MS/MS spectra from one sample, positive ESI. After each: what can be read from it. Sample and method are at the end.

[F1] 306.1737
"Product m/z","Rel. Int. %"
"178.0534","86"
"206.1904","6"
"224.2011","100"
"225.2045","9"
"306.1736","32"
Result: Tentative composition C14H28NO4S+. (p = 0.54). Observed at 3.6 min.
Fragment ions: 306.1736 C14H28NO4S+ precursor; 224.2011 C14H26NO+ (loss of H2O3S); 206.1904 C14H24N+ (loss of H4O4S); 178.0534 C6H12NO3S+ (loss of C8H16O)

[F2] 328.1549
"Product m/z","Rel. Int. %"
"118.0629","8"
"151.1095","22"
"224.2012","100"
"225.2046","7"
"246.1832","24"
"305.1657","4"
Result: Tentative composition C19H22NO4+. A better scan would help confirm this. Some main peaks are unassigned, so the spectrum may be mixed. Observed at 3.7 min.

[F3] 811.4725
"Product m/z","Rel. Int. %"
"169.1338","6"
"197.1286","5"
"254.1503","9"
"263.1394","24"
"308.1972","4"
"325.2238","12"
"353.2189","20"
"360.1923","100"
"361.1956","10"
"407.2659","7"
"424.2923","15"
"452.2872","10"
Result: Tentative composition C41H63N8O9+. (p = 0.76). Observed at 3.7 min.
Fragment ions: 325.2238 C16H29N4O3+; 308.1972 C16H26N3O3+; 263.1394 C14H19N2O3+; 254.1503 C12H20N3O3+; 197.1286 C10H17N2O2+; 169.1338 C9H17N2O+

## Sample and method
Source: Pseudomonas sp. OV657
Instrument: Q Exactive
This injection: extract: methanol-water (1:1); strain: Pseudomonas sp. OV657; medium: R2A; method: C18 reverse phase, positive mode, Q Exactive; material: culture supernatant
Dataset: Populus trees 153 microbial isolates
Accession: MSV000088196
